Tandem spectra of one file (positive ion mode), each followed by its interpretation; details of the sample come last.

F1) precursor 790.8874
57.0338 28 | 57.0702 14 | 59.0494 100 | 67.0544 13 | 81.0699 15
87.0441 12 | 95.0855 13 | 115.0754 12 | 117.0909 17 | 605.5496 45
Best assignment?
Small ions: 117.0909 C6H13O2+, 115.0754 C6H11O2+, 95.0855 C7H11+, 87.0441 C4H7O2+, 81.0699 C6H9+, 67.0544 C5H7+, 59.0494 C3H7O+, 57.0702 C4H9+, 57.0338 C3H5O+. RT 245 s.

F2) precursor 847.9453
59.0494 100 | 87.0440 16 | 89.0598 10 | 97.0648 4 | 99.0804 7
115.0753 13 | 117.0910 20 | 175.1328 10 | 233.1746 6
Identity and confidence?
Small ions: 117.0910 C6H13O2+, 115.0753 C6H11O2+, 99.0804 C6H11O+, 89.0598 C4H9O2+, 87.0440 C4H7O2+, 59.0494 C3H7O+. RT 257 s.

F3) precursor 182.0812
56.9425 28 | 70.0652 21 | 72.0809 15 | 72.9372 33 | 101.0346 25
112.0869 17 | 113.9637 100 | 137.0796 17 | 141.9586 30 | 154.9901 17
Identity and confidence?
Ion formula probably C9H12NO3+. Much of the strong signal is not assigned to this ion. RT 260 s.

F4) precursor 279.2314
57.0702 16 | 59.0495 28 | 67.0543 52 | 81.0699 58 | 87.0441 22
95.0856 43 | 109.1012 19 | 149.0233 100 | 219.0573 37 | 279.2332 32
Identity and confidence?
Ion formula C18H31O2+; adduct and structure open. Likely class: Fatty Acyls. Estimated probability 0.99. RT 270 s.
Peak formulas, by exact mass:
- 57.0702 C4H9+
- 59.0495 C3H7O+
- 67.0543 C5H7+
- 81.0699 C6H9+
- 87.0441 C4H7O2+
- 95.0856 C7H11+
- 109.1012 C8H13+
- 279.2332 C18H31O2+ (precursor)

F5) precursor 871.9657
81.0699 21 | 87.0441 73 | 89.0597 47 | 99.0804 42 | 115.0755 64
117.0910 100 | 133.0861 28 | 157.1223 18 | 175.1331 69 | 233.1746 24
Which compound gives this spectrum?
Small ions: 157.1223 C9H17O2+, 133.0861 C6H13O3+, 117.0910 C6H13O2+, 115.0755 C6H11O2+, 99.0804 C6H11O+, 89.0597 C4H9O2+, 87.0441 C4H7O2+, 81.0699 C6H9+. Possible markers: 133.0861 (polyethylene glycol unit), 89.0597 (polyethylene glycol unit). RT 272 s.

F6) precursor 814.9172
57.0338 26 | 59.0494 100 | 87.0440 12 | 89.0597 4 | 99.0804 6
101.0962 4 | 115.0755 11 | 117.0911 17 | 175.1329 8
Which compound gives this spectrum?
Small ions: 117.0911 C6H13O2+, 115.0755 C6H11O2+, 99.0804 C6H11O+, 87.0440 C4H7O2+, 59.0494 C3H7O+, 57.0338 C3H5O+. RT 278 s.

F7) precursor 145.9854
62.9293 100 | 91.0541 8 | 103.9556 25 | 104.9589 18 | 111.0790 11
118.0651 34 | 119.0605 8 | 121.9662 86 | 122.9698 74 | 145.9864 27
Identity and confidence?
Reads as inorganic or metal-containing ion. Estimated probability 0.80. RT 297 s.

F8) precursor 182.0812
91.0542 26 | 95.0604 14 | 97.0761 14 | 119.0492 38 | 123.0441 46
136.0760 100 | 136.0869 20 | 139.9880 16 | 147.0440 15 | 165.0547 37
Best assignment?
Likely Tyrosine, NC(Cc1ccc(O)cc1)C(=O)O (C9H11NO3, [M+H]+). Estimated probability 0.79. RT 301 s.
Peak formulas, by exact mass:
- 91.0542 C7H7+ benzyl/tropylium
- 119.0492 C8H7O+ (loss of CH5NO2)
- 123.0441 C7H7O2+ (loss of C2H5NO)
- 136.0760 C8H10NO+ tyrosine immonium
- 147.0440 C9H7O2+ (loss of H2O + NH3)
- 165.0547 C9H9O3+ (loss of NH3)
Structure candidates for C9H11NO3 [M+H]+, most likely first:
- Tyrosine, NC(Cc1ccc(O)cc1)C(=O)O, p=0.79
- not listed, p=0.21

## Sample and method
Sample origin: Mus musculus
MS platform: Q Exactive
Study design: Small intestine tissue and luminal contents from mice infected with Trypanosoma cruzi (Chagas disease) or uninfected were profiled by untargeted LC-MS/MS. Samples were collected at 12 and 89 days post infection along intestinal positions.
Sample: method: C8 reverse phase, positive mode, Q Exactive ddMS2; material: small intestine contents; time: 12 days post infection; treatment: Trypanosoma cruzi infection
Title: Mice GIMap Small-Intestine Positive
MassIVE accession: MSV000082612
